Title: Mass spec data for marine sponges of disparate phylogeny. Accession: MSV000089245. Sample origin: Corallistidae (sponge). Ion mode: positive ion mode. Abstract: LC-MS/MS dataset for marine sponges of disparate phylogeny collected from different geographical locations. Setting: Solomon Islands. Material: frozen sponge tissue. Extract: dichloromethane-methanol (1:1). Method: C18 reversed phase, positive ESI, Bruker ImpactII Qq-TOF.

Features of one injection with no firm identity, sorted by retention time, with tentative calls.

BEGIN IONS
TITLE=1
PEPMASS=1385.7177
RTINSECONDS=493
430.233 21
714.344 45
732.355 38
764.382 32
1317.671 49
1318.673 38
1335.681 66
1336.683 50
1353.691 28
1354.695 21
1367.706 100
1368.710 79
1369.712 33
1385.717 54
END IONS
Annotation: [M+H]+ of C65H100N12O21; a weak lead is CC=C(NC(=O)C(NC(=O)CNC(=O)C(C)(O)C(O)C=CC(C)=CC(C)CC)C(C)O)C(=O)NC(C(=O)NC1C(=O)NC(COC)C(=O)NCC(=O)NC(C)C(=O)NC(C(C)O)C(=O)NC(C(OC)c2ccc(O)cc2)C(=O)N2CCCCC2C(=O)OC1C(C)C)C(C)C(C)C(N)=O or something close to it. Class: Peptidomimetics.
Structure candidates for C65H100N12O21 [M+H]+, most likely first: CC=C(NC(=O)C(NC(=O)CNC(=O)C(C)(O)C(O)C=CC(C)=CC(C)CC)C(C)O)C(=O)NC(C(=O)NC1C(=O)NC(COC)C(=O)NCC(=O)NC(C)C(=O)NC(C(C)O)C(=O)NC(C(OC)c2ccc(O)cc2)C(=O)N2CCCCC2C(=O)OC1C(C)C)C(C)C(C)C(N)=O: 51%; CC=C(NC(=O)C(NC(=O)CNC(=O)C(C)(O)C(O)C=CC(C)=CC(C)CC)C(C)O)C(=O)NC(C(=O)NC1C(=O)NC(COC)C(=O)NCC(=O)NC(C)C(=O)NC(C(C)O)C(=O)NC(Cc2ccc(O)c(OC)c2)C(=O)N2CCCCC2C(=O)OC1C(C)C)C(C)C(C)C(N)=O: 7%; something else: 42%
Assigned peaks: m/z 1335.681 C64H95N12O19+; m/z 1353.691 C64H97N12O20+; m/z 1367.706 C65H99N12O20+; m/z 1385.717 C65H101N12O21+ precursor

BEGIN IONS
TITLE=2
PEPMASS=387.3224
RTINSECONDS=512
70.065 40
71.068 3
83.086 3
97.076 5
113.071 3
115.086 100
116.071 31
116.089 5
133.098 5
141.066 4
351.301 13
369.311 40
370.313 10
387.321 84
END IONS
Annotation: [M+H]+ of C21H42N2O4; a weak lead is 3-hydroxyhexadecanoyl ornithine, CCCCCCCCCCCCCC(O)CC(=O)NC(CCCN)C(=O)O or something close to it. Class: Carboxylic acids and derivatives.
Structure candidates for C21H42N2O4 [M+H]+, most likely first: 3-hydroxyhexadecanoyl ornithine, CCCCCCCCCCCCCC(O)CC(=O)NC(CCCN)C(=O)O: 55%; something else: 45%
Assigned peaks: m/z 70.065 C4H8N+; m/z 97.076 C5H9N2+; m/z 115.086 C5H11N2O+; m/z 116.071 C5H10NO2+; m/z 133.098 C5H13N2O2+; m/z 351.301 C21H39N2O2+; m/z 369.311 C21H41N2O3+; m/z 387.321 C21H43N2O4+ precursor

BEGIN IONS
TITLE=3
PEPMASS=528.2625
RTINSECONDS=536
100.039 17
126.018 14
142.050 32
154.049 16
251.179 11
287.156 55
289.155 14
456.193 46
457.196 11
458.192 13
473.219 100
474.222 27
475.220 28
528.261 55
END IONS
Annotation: Fragments with one fitting formula: 126.018 C5H4NO3+, 100.039 C4H6NO2+. Candidate ion formulas, none certain: C26H42NO8S+ 0.27.

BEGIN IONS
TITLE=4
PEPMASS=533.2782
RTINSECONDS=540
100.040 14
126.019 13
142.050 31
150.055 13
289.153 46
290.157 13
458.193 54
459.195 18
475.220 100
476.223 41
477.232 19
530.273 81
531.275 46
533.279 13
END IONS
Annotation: Fragments with one fitting formula: 100.040 C4H6NO2+.

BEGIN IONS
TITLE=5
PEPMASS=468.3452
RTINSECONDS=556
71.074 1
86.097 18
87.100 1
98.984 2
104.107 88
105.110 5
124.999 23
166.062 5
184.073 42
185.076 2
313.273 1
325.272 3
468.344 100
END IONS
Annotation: Tentatively the lipid LPC O-15:0 (C23H50NO6P, [M+H]+). This scan alone may not settle the call.
Assigned peaks: m/z 86.097 C5H12N+; m/z 104.107 C5H14NO+; m/z 124.999 C2H6O4P+; m/z 166.062 C5H13NO3P+; m/z 468.344 C23H51NO6P+ precursor

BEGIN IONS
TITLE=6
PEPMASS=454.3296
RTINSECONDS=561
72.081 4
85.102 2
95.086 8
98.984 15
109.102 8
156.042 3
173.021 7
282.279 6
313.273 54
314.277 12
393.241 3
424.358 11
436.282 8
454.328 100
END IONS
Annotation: Ion C22H49NO6P+, likely [M+H]+ of C22H48NO6P; structure open. Class: Glycerophospholipids. This scan alone may not settle the call.
Structure candidates for C22H48NO6P [M+H]+, most likely first: CCCCCCCCCCCCCCCCOCC(O)COP(=O)(O)OCCNC: 17%; something else: 83%
Assigned peaks: m/z 72.081 C4H10N+; m/z 85.102 C6H13+; m/z 95.086 C7H11+; m/z 98.984 H4O4P+; m/z 109.102 C8H13+; m/z 156.042 C3H11NO4P+; m/z 282.279 C18H36NO+; m/z 313.273 C19H37O3+; m/z 454.328 C22H49NO6P+ precursor

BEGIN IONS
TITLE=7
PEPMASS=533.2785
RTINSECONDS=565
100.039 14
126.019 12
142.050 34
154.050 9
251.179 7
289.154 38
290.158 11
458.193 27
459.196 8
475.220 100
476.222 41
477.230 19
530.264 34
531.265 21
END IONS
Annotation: Fragments with one fitting formula: 126.019 C5H4NO3+, 100.039 C4H6NO2+.

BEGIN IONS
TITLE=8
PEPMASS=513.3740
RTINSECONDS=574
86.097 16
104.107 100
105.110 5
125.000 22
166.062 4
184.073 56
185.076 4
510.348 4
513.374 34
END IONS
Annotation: Ion C25H55NO7P+, likely [M+H]+ of C25H54NO7P; structure open. Class: Glycerophospholipids. The selected precursor is its M+1 isotope peak.

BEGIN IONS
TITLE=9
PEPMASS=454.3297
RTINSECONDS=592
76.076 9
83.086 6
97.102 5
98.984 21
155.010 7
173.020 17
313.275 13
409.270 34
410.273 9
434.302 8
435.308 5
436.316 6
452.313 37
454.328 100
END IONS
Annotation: Tentative composition C29H44NO3+. This scan alone may not settle the call.

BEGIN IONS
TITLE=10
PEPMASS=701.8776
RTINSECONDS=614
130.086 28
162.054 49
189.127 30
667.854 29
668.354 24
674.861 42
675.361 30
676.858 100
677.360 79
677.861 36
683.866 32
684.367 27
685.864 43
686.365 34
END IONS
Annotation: Losses from the precursor: H2O to 683.866, HCN to 674.861.

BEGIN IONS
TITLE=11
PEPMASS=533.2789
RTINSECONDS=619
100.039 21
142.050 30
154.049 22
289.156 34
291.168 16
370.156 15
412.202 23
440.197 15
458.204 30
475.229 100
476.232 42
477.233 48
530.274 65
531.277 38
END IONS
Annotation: Fragments with one fitting formula: 100.039 C4H6NO2+.

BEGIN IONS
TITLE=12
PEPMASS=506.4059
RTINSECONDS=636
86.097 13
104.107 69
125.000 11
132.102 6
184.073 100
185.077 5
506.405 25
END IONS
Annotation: Fragments with one fitting formula: 104.107 C5H14NO+, 86.097 C5H12N+.

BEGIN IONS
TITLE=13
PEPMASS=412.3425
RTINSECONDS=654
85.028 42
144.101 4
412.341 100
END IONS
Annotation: Ion formula C24H46NO4+; adduct and structure open. Class: Fatty Acyls.
Assigned peaks: m/z 85.028 C4H5O2+; m/z 144.101 C7H14NO2+; m/z 412.341 C24H46NO4+ precursor

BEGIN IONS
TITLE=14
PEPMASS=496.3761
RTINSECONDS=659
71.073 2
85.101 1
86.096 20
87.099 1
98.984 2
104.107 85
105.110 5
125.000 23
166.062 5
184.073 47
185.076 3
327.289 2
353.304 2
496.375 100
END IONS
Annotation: Likely the lipid LPC O-17:0 (C25H54NO6P, [M+H]+).
Assigned peaks: m/z 86.096 C5H12N+; m/z 104.107 C5H14NO+; m/z 125.000 C2H6O4P+; m/z 166.062 C5H13NO3P+; m/z 184.073 C5H15NO4P+; m/z 496.375 C25H55NO6P+ precursor

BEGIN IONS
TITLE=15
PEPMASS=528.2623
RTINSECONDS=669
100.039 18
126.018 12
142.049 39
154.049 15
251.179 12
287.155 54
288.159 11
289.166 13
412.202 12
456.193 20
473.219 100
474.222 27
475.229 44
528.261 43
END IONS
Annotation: Fragments with one fitting formula: 126.018 C5H4NO3+, 100.039 C4H6NO2+.

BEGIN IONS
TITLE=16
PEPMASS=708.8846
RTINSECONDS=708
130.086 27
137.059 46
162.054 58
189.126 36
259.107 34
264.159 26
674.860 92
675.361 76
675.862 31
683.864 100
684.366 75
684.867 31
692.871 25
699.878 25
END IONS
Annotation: Unassigned.

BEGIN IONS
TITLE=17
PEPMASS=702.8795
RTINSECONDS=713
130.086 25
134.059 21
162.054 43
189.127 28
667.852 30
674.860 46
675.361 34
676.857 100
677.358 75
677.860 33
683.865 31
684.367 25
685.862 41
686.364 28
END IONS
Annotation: No confident match or formula.

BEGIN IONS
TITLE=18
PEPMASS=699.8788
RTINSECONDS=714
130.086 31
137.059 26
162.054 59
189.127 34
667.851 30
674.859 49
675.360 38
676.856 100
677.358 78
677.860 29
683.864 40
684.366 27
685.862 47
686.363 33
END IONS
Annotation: Losses from the precursor: CH4O to 667.851.

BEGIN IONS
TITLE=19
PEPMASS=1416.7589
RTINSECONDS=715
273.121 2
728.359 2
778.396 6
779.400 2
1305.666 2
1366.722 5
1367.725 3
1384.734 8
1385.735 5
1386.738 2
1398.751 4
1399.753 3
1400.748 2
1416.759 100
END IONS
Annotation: [M+H]+ of C66H105N13O21; a weak lead is CCC(C)C=C(C)C=CC(O)C(C)(O)C(=O)NCC(=O)NC(C(=O)NC(C(=O)NC(C(=O)NC1C(=O)NC(COC)C(=O)NCC(=O)NC(C)C(=O)N(C)C(C(C)O)C(=O)NC(C(OC)c2ccc(O)cc2)C(=O)N2CCCCC2C(=O)OC1C(C)C)C(C)C(C)C(N)=O)C(C)N)C(C)O or something close to it. Class: Peptidomimetics.
Structure candidates, most likely first: CCC(C)C=C(C)C=CC(O)C(C)(O)C(=O)NCC(=O)NC(C(=O)NC(C(=O)NC(C(=O)NC1C(=O)NC(COC)C(=O)NCC(=O)NC(C)C(=O)N(C)C(C(C)O)C(=O)NC(C(OC)c2ccc(O)cc2)C(=O)N2CCCCC2C(=O)OC1C(C)C)C(C)C(C)C(N)=O)C(C)N)C(C)O as [M+H]+: 53%; papuamide C, CC=C(NC(=O)C(NC(=O)CNC(=O)C(C)(O)C(O)C=CC(C)=CC(C)CC)C(C)O)C(=O)NC(C(=O)NC1C(=O)NC(COC)C(=O)NCC(=O)NC(C)C(=O)N(C)C(C(C)O)C(=O)NC(C(OC)c2ccc(O)cc2)C(=O)N2CCCCC2C(=O)OC1C(C)C)C(C)C(C)C(N)=O as [M+NH4]+: 7%; CCC(C)C=C(C)C=CC(O)C(C)(O)C(=O)NCC(=O)NC(C(=O)NC(C(=O)NC(C(=O)NC1C(=O)NC(COC)C(=O)NCC(=O)NC(C)C(=O)N(C)C(C(C)O)C(=O)NC(Cc2ccc(O)c(OC)c2)C(=O)N2CCCCC2C(=O)OC1C(C)C)C(C)C(C)C(N)=O)C(C)N)C(C)O as [M+H]+: 6%; something else: 34%
Assigned peaks: m/z 1366.722 C65H100N13O19+; m/z 1384.734 C65H102N13O20+; m/z 1398.751 C66H104N13O20+; m/z 1416.759 C66H106N13O21+ precursor

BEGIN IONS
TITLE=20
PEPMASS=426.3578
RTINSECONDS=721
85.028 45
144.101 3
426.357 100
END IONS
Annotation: Ion formula C25H48NO4+; adduct and structure open. Class: Fatty Acyls.
Assigned peaks: m/z 85.028 C4H5O2+; m/z 144.101 C7H14NO2+; m/z 426.357 C25H48NO4+ precursor

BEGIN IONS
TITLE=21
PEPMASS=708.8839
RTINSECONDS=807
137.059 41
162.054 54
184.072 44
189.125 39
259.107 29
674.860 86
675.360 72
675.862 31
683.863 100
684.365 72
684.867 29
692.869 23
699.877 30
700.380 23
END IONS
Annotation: No confident match or formula.

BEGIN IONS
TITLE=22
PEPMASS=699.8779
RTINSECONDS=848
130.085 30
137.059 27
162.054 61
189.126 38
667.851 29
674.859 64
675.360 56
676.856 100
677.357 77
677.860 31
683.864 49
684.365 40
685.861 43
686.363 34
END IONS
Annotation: Losses from the precursor: CH4O to 667.851.

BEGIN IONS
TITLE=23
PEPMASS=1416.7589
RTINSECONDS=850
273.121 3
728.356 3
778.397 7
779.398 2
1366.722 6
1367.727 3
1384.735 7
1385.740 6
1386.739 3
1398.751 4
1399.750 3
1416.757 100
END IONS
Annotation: Ion formula C66H106N13O21+; adduct and structure open. Class: Peptidomimetics.
Assigned peaks: m/z 1366.722 C65H100N13O19+; m/z 1384.735 C65H102N13O20+; m/z 1386.739 C65H104N13O20+; m/z 1398.751 C66H104N13O20+; m/z 1416.757 C66H106N13O21+ precursor

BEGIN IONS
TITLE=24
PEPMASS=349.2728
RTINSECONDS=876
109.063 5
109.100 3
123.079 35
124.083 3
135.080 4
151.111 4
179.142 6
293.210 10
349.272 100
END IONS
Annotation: Ion C22H37O3+, likely [M+H]+ of C22H36O3; structure open.
Structure candidates for C22H36O3 [M+H]+, most likely first: CCCC=Cc1oc(CCCCCCCCCCC(=O)O)c(C)c1C: 30%; something else: 70%
Assigned peaks: m/z 109.063 C7H9O+; m/z 109.100 C8H13+; m/z 123.079 C8H11O+; m/z 135.080 C9H11O+; m/z 151.111 C10H15O+; m/z 179.142 C12H19O+; m/z 293.210 C18H29O3+; m/z 349.272 C22H37O3+ precursor

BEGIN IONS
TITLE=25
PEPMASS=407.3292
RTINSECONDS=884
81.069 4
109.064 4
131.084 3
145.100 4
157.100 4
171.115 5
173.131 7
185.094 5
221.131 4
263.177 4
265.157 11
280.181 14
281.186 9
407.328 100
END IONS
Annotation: Tentative composition C29H43O+.
Assigned peaks: m/z 81.069 C6H9+; m/z 109.064 C7H9O+; m/z 131.084 C10H11+; m/z 145.100 C11H13+; m/z 157.100 C12H13+; m/z 171.115 C13H15+; m/z 173.131 C13H17+; m/z 185.094 C13H13O+; m/z 221.131 C17H17+; m/z 263.177 C20H23+; m/z 265.157 C19H21O+; m/z 281.186 C20H25O+; m/z 407.328 C29H43O+ precursor

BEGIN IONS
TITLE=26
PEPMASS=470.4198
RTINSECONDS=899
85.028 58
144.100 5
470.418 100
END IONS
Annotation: Ion formula C28H56NO4+; adduct and structure open. Class: Fatty Acyls.
Assigned peaks: m/z 85.028 C4H5O2+; m/z 144.100 C7H14NO2+; m/z 470.418 C28H56NO4+ precursor

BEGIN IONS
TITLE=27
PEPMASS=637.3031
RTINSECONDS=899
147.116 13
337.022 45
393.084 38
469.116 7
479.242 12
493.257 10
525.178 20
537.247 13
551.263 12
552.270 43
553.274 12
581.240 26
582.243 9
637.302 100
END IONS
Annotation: Ion C33H51O8P2+, likely [M+H]+ of C33H50O8P2; structure open. This scan alone may not settle the call.
Structure candidates for C33H50O8P2 [M+H]+, most likely first: CC(C)(C)c1ccc(OP2(=O)OCC3(CO2)COP(=O)(Oc2ccc(C(C)(C)C)cc2C(C)(C)C)OC3)c(C(C)(C)C)c1: 35%; something else: 65%
Assigned peaks: m/z 147.116 C11H15+; m/z 393.084 C15H23O8P2+; m/z 469.116 C21H27O8P2+; m/z 525.178 C25H35O8P2+; m/z 537.247 C28H43O6P2+; m/z 551.263 C29H45O6P2+; m/z 581.240 C29H43O8P2+; m/z 637.302 C33H51O8P2+ precursor

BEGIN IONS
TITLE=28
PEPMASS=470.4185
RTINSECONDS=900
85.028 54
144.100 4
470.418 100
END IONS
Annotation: Ion formula C28H56NO4+; adduct and structure open. Class: Fatty Acyls.
Assigned peaks: m/z 85.028 C4H5O2+; m/z 144.100 C7H14NO2+; m/z 470.418 C28H56NO4+ precursor

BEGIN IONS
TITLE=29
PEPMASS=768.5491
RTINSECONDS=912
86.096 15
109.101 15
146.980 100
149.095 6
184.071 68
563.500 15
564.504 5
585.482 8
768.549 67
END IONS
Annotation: Ion formula C43H79NO8P+; adduct and structure open. Class: Glycerophospholipids.
Assigned peaks: m/z 86.096 C5H12N+; m/z 109.101 C8H13+; m/z 149.095 C10H13O+; m/z 184.071 C5H15NO4P+; m/z 563.500 C36H67O4+; m/z 585.482 C38H65O4+; m/z 768.549 C43H79NO8P+ precursor
